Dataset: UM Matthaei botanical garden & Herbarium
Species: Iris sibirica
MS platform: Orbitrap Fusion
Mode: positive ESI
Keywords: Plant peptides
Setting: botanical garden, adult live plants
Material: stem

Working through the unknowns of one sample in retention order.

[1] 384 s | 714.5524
{"peaks": [[81.0702, 4, "C6H9+"], [95.0860, 3], [119.0858, 3], [233.2262, 5, "C17H29+"], [245.2259, 3], [250.2527, 6, "C17H32N+"], [262.2527, 100, "C18H32N+"], [272.2579, 5, "C16H34NO2+"], [280.2633, 8, "C18H34NO+"], [504.4758, 4, "C33H62NO2+"], [516.4774, 21, "C34H62NO2+"], [518.4939, 5, "C34H64NO2+"], [534.4877, 15, "C34H64NO3+"], [573.4888, 25, "C37H65O4+"]]}
Result: Tentatively the lipid HexCer 34:2;O3 (C40H75NO9, [M+H]+). (p = 0.63)

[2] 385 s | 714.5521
{"peaks": [[81.0702, 3], [95.0859, 6, "C7H11+"], [121.1014, 3], [245.2254, 4], [250.2524, 8, "C17H32N+"], [262.2525, 100, "C18H32N+"], [272.2587, 8, "C16H34NO2+"], [280.2623, 10, "C18H34NO+"], [504.4774, 5, "C33H62NO2+"], [516.4763, 22, "C34H62NO2+"], [518.4933, 4], [534.4874, 14, "C34H64NO3+"], [573.4865, 23, "C37H65O4+"], [696.5436, 4, "C40H74NO8+"]]}
Result: Tentatively the lipid HexCer 34:2;O3 (C40H75NO9, [M+H]+). (p = 0.62)

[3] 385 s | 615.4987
{"peaks": [[71.0863, 7, "C5H11+"], [71.8868, 7], [81.0704, 10, "C6H9+"], [93.0701, 7, "C7H9+"], [95.0860, 14, "C7H11+"], [109.1014, 18, "C8H13+"], [121.1011, 7, "C9H13+"], [160.9540, 9], [163.1474, 10, "C12H19+"], [261.2211, 13, "C18H29O+"], [334.7716, 23], [334.8346, 12], [335.2567, 10, "C21H35O3+"], [337.2729, 18, "C21H37O3+"], [523.4511, 10, "C36H59O2+"], [541.4619, 11, "C36H61O3+"], [597.4836, 14], [615.4972, 100, "C39H67O5+ precursor"]]}
Result: Composition C39H67O5+; not identified further. (p = 1.00)

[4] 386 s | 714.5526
{"peaks": [[57.0706, 4], [95.0858, 4, "C7H11+"], [107.0859, 3], [121.1013, 4, "C9H13+"], [233.2265, 4], [245.2250, 3], [250.2523, 7, "C17H32N+"], [262.2527, 100, "C18H32N+"], [272.2580, 6, "C16H34NO2+"], [280.2636, 9, "C18H34NO+"], [504.4774, 5, "C33H62NO2+"], [516.4777, 20, "C34H62NO2+"], [518.4929, 4, "C34H64NO2+"], [534.4880, 16, "C34H64NO3+"], [573.4869, 26, "C37H65O4+"], [696.5428, 3]]}
Result: Tentatively the lipid HexCer 34:2;O3 (C40H75NO9, [M+H]+). (p = 0.63)

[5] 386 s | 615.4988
{"peaks": [[67.0550, 12, "C5H7+"], [81.0707, 17, "C6H9+"], [93.0704, 7, "C7H9+"], [95.0859, 12, "C7H11+"], [97.1361, 6], [105.0161, 7], [123.1175, 12, "C9H15+"], [135.1165, 10, "C10H15+"], [149.1326, 7, "C11H17+"], [150.9316, 8], [161.1319, 12, "C12H17+"], [259.2052, 7, "C18H27O+"], [261.2215, 15, "C18H29O+"], [292.2500, 7], [333.2441, 10, "C21H33O3+"], [334.7528, 11], [334.7881, 24], [334.8297, 8], [335.2592, 18, "C21H35O3+"], [337.2740, 20, "C21H37O3+"], [434.4614, 8], [434.8139, 8], [436.5087, 8], [457.0714, 9], [523.4479, 15], [586.4480, 9], [597.4874, 18, "C39H65O4+"], [615.4990, 100, "C39H67O5+ precursor"]]}
Result: Composition C39H67O5+; not identified further. Likely class: Glycerolipids. (p = 0.97)

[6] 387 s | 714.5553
{"peaks": [[81.0704, 4], [95.0860, 4, "C7H11+"], [107.0859, 3], [121.1013, 4, "C9H13+"], [233.2262, 7, "C17H29+"], [245.2267, 3], [250.2528, 7, "C17H32N+"], [262.2527, 100, "C18H32N+"], [280.2640, 8, "C18H34NO+"], [504.4774, 4], [516.4769, 25, "C34H62NO2+"], [518.4890, 4], [534.4850, 11], [573.4880, 24, "C37H65O4+"], [696.5449, 3]]}
Result: Tentatively the lipid HexCer 34:2;O3 (C40H75NO9, [M+H]+). (p = 0.63)

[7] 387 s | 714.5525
{"peaks": [[81.0703, 3], [95.0855, 4, "C7H11+"], [121.1014, 5, "C9H13+"], [233.2261, 6, "C17H29+"], [245.2267, 5, "C18H29+"], [250.2529, 9, "C17H32N+"], [262.2527, 100, "C18H32N+"], [272.2579, 7, "C16H34NO2+"], [280.2628, 9, "C18H34NO+"], [504.4781, 5, "C33H62NO2+"], [516.4766, 23, "C34H62NO2+"], [518.4934, 6, "C34H64NO2+"], [534.4900, 14, "C34H64NO3+"], [573.4878, 28, "C37H65O4+"], [696.5405, 4, "C40H74NO8+"]]}
Result: Tentatively the lipid HexCer 34:2;O3 (C40H75NO9, [M+H]+). (p = 0.63)

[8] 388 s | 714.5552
{"peaks": [[81.0705, 3], [95.0857, 3], [121.1012, 3], [233.2258, 5, "C17H29+"], [245.2258, 5, "C18H29+"], [250.2527, 7, "C17H32N+"], [262.2526, 100, "C18H32N+"], [272.2584, 7, "C16H34NO2+"], [280.2620, 7], [504.4770, 3], [516.4771, 24, "C34H62NO2+"], [518.4924, 6, "C34H64NO2+"], [534.4856, 14], [573.4866, 22, "C37H65O4+"]]}
Result: Tentatively the lipid HexCer 34:2;O3 (C40H75NO9, [M+H]+). (p = 0.63)

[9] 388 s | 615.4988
{"peaks": [[66.0619, 6], [67.0550, 7, "C5H7+"], [81.0704, 10, "C6H9+"], [95.0859, 15, "C7H11+"], [99.9017, 6], [107.0863, 7, "C8H11+"], [109.1012, 11, "C8H13+"], [110.1216, 7], [123.1171, 12, "C9H15+"], [135.1167, 10, "C10H15+"], [135.8599, 6], [147.1168, 6, "C11H15+"], [149.1319, 9, "C11H17+"], [159.1167, 12, "C12H15+"], [175.0024, 6], [259.2054, 8, "C18H27O+"], [261.2206, 14, "C18H29O+"], [334.7701, 19], [334.8074, 10], [335.2570, 10, "C21H35O3+"], [337.2731, 26, "C21H37O3+"], [365.1710, 7], [409.8568, 8], [411.3560, 8], [422.9665, 11], [523.4516, 11, "C36H59O2+"], [597.4882, 14, "C39H65O4+"], [615.4970, 100, "C39H67O5+ precursor"]]}
Result: Ion C39H67O5+, likely [M+H]+ of C39H66O5; structure open. Likely class: Glycerolipids. (p = 0.95)

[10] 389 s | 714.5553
{"peaks": [[67.0550, 3], [95.0858, 5, "C7H11+"], [233.2263, 5, "C17H29+"], [245.2262, 5, "C18H29+"], [250.2525, 7, "C17H32N+"], [262.2526, 100, "C18H32N+"], [272.2575, 7, "C16H34NO2+"], [280.2639, 8, "C18H34NO+"], [504.4769, 5, "C33H62NO2+"], [516.4765, 20, "C34H62NO2+"], [518.4919, 4], [534.4882, 16, "C34H64NO3+"], [573.4865, 26, "C37H65O4+"], [696.5401, 3]]}
Result: Tentatively the lipid HexCer 34:2;O3 (C40H75NO9, [M+H]+). (p = 0.63)

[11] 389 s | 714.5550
{"peaks": [[95.0859, 3], [121.1012, 3], [135.1168, 3], [233.2256, 3], [245.2256, 4, "C18H29+"], [250.2527, 6, "C17H32N+"], [262.2527, 100, "C18H32N+"], [272.2575, 7, "C16H34NO2+"], [280.2639, 7, "C18H34NO+"], [504.4767, 4, "C33H62NO2+"], [516.4771, 24, "C34H62NO2+"], [518.4949, 5, "C34H64NO2+"], [534.4874, 12, "C34H64NO3+"], [573.4874, 22, "C37H65O4+"], [696.5410, 4]]}
Result: Tentatively the lipid HexCer 34:2;O3 (C40H75NO9, [M+H]+). (p = 0.63)

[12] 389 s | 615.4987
{"peaks": [[67.0549, 9, "C5H7+"], [78.8883, 6], [81.0704, 16, "C6H9+"], [83.0857, 7, "C6H11+"], [95.0859, 22, "C7H11+"], [97.1013, 8, "C7H13+"], [109.1014, 8, "C8H13+"], [111.1172, 6, "C8H15+"], [121.1013, 12, "C9H13+"], [123.1171, 17, "C9H15+"], [127.9474, 8], [133.1013, 10, "C10H13+"], [135.1166, 9, "C10H15+"], [147.1164, 7, "C11H15+"], [261.2212, 9, "C18H29O+"], [283.1292, 8], [335.2574, 13, "C21H35O3+"], [337.2738, 21, "C21H37O3+"], [405.3374, 8, "C26H45O3+"], [523.4487, 10, "C36H59O2+"], [551.2960, 9], [597.4863, 24, "C39H65O4+"], [615.4968, 100, "C39H67O5+ precursor"]]}
Result: Ion C39H67O5+, likely [M+H]+ of C39H66O5; structure open. (p = 0.90)

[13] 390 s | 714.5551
{"peaks": [[81.0704, 4], [95.0859, 4, "C7H11+"], [109.1017, 4], [121.1015, 4], [233.2261, 5, "C17H29+"], [245.2271, 3], [250.2528, 7, "C17H32N+"], [262.2528, 100, "C18H32N+"], [272.2575, 6, "C16H34NO2+"], [280.2635, 8, "C18H34NO+"], [504.4773, 4, "C33H62NO2+"], [516.4771, 26, "C34H62NO2+"], [518.4935, 3], [534.4875, 13, "C34H64NO3+"], [573.4866, 22, "C37H65O4+"]]}
Result: Tentatively the lipid HexCer 34:2;O3 (C40H75NO9, [M+H]+). (p = 0.63)

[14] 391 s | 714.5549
{"peaks": [[121.1013, 4, "C9H13+"], [233.2256, 6, "C17H29+"], [245.2258, 4, "C18H29+"], [250.2529, 8, "C17H32N+"], [262.2526, 100, "C18H32N+"], [272.2569, 7], [280.2631, 10, "C18H34NO+"], [504.4785, 5, "C33H62NO2+"], [516.4766, 22, "C34H62NO2+"], [518.4922, 5, "C34H64NO2+"], [534.4892, 17, "C34H64NO3+"], [573.4869, 27, "C37H65O4+"], [696.5407, 4]]}
Result: Tentatively the lipid HexCer 34:2;O3 (C40H75NO9, [M+H]+). (p = 0.63)

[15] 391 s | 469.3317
{"peaks": [[82.9186, 6], [95.0859, 9, "C7H11+"], [119.0858, 8, "C9H11+"], [175.1483, 16, "C13H19+"], [187.1479, 8, "C14H19+"], [189.1629, 36], [203.1789, 15, "C15H23+"], [217.1592, 9, "C15H21O+"], [219.1745, 18, "C15H23O+"], [231.1750, 8, "C16H23O+"], [247.1323, 9, "C15H19O3+"], [303.3408, 9], [334.7420, 12], [334.7798, 18], [334.8352, 7], [373.8694, 8], [405.3139, 19, "C29H41O+"], [422.4712, 7], [423.3255, 28, "C29H43O2+"], [433.3081, 14], [451.3210, 35, "C30H43O3+"], [469.3309, 100, "C30H45O4+ precursor"]]}
Result: Composition C30H45O4+; not identified further. (p = 0.96).
Chance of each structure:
- CC1(C)CCC2(C(=O)O)CCC3(C)C(=CCC4C5(C)C6OC6C(=O)C(C)(C)C5CCC43C)C2C1 as [M+H]+: 13%
- Quillaic acid, CC1(C)CCC2(C(=O)O)C(O)CC3(C)C(=CCC4C5(C)CCC(O)C(C)(C=O)C5CCC43C)C2C1 as [M+H-H2O]+: 8%
- none of these: 79%
